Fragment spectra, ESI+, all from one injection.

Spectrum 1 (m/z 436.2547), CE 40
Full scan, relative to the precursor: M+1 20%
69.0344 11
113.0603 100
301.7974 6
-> [M+NH4]+ of C20H34O9; a weak lead is C=C(C)C(=O)OCCOCCOCCOCCOCCOCCOC(=O)C(=C)C or something close to it. It comes off at 12.3 min.
Candidates for C20H34O9 [M+NH4]+, with the chance of each: C=C(C)C(=O)OCCOCCOCCOCCOCCOCCOC(=O)C(=C)C, p=37%; something else, p=63%
Peak formulas, by exact mass: m/z 113.0603 C6H9O2+; m/z 69.0344 C4H5O+

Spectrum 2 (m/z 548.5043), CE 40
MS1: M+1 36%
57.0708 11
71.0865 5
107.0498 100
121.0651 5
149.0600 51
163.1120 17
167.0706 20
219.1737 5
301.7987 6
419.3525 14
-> [M+NH4]+ of C35H62O3; probably Irganox 1076, CCCCCCCCCCCCCCCCCCOC(=O)CCc1cc(C(C)(C)C)c(O)c(C(C)(C)C)c1 or a near isomer. Likely class: Fatty Acyls. It comes off at 12.3 min.
Candidates for C35H62O3 [M+NH4]+, with the chance of each: Irganox 1076, CCCCCCCCCCCCCCCCCCOC(=O)CCc1cc(C(C)(C)C)c(O)c(C(C)(C)C)c1, p=82%; something else, p=18%
Peak formulas, by exact mass: m/z 167.0706 C9H11O3+; m/z 163.1120 C11H15O+; m/z 149.0600 C9H9O2+; m/z 121.0651 C8H9O+; m/z 107.0498 C7H7O+; m/z 71.0865 C5H11+; m/z 57.0708 C4H9+

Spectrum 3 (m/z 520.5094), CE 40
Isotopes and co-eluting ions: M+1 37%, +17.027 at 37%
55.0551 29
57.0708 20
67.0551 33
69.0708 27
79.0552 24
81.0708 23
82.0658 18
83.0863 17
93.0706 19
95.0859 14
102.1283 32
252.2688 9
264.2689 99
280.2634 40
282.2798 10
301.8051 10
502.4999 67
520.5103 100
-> Composition C34H66NO2+; not identified further. It comes off at 12.3 min.
Peak formulas, by exact mass: m/z 520.5103 precursor; m/z 502.4999 C34H64NO+; m/z 102.1283 C6H16N+; m/z 95.0859 C7H11+; m/z 93.0706 C7H9+; m/z 83.0863 C6H11+; m/z 82.0658 C5H8N+; m/z 81.0708 C6H9+; m/z 79.0552 C6H7+; m/z 69.0708 C5H9+; m/z 67.0551 C5H7+; m/z 57.0708 C4H9+; m/z 55.0551 C4H7+

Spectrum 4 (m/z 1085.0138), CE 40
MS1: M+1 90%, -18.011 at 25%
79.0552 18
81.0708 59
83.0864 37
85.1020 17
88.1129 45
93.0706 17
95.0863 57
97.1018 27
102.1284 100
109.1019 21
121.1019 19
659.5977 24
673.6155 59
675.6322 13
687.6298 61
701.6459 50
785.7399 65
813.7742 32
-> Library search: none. No confident formula. Low-mass fragments fit 121.1019 C9H13+, 109.1019 C8H13+, 102.1284 C6H16N+, 97.1018 C7H13+, 95.0863 C7H11+, 93.0706 C7H9+, 88.1129 C5H14N+, 85.1020 C6H13+, 83.0864 C6H11+, 81.0708 C6H9+, 79.0552 C6H7+. It comes off at 12.2 min.

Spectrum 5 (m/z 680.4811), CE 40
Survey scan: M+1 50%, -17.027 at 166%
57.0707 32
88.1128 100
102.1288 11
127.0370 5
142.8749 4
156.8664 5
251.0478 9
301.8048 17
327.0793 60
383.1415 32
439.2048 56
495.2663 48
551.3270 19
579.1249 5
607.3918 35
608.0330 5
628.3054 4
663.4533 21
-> Best ion formula, uncertain: C42H67NO4P+. It comes off at 12.3 min.
Peak formulas, by exact mass: m/z 439.2048 C26H32O4P+; m/z 327.0793 C18H16O4P+; m/z 251.0478 C12H12O4P+; m/z 57.0707 C4H9+

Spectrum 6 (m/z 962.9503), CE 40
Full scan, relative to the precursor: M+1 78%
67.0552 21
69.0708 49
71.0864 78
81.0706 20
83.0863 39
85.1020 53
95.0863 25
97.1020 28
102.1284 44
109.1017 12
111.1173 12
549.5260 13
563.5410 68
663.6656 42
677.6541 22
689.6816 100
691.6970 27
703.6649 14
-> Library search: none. No confident formula. Low-mass fragments fit 111.1173 C8H15+, 109.1017 C8H13+, 102.1284 C6H16N+, 97.1020 C7H13+, 95.0863 C7H11+, 85.1020 C6H13+, 83.0863 C6H11+, 81.0706 C6H9+, 71.0864 C5H11+, 69.0708 C5H9+, 67.0552 C5H7+. It comes off at 12.2 min.

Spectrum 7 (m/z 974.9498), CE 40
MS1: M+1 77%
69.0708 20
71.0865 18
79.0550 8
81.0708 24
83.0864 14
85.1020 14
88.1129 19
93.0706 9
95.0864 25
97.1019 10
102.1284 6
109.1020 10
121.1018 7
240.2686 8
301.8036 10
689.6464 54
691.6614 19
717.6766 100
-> Best ion formula, uncertain: C63H124NO5+. A better scan would help confirm this. It comes off at 12.3 min.
Peak formulas, by exact mass: m/z 689.6464 C45H85O4+; m/z 121.1018 C9H13+; m/z 109.1020 C8H13+; m/z 97.1019 C7H13+; m/z 95.0864 C7H11+; m/z 93.0706 C7H9+; m/z 85.1020 C6H13+; m/z 83.0864 C6H11+; m/z 81.0708 C6H9+; m/z 79.0550 C6H7+; m/z 71.0865 C5H11+; m/z 69.0708 C5H9+

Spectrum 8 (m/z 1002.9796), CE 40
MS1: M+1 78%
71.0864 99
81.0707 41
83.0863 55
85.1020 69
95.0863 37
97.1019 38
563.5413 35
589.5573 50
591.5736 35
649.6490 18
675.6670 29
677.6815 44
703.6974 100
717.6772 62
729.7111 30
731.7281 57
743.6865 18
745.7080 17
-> Best ion formula, uncertain: C65H128NO5+. It comes off at 12.3 min.
Peak formulas, by exact mass: m/z 675.6670 C45H87O3+; m/z 591.5736 C39H75O3+; m/z 589.5573 C39H73O3+; m/z 563.5413 C37H71O3+; m/z 97.1019 C7H13+; m/z 95.0863 C7H11+; m/z 85.1020 C6H13+; m/z 83.0863 C6H11+; m/z 81.0707 C6H9+; m/z 71.0864 C5H11+

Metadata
Organism: Homo sapiens; Rickettsia parkeri
Instrument: Thermo Q Exactive HF hybrid Orbitrap
Run details: time: 4 days; strain: A549; material: A549 cells; treatment: Rickettsia parkeri infection
Data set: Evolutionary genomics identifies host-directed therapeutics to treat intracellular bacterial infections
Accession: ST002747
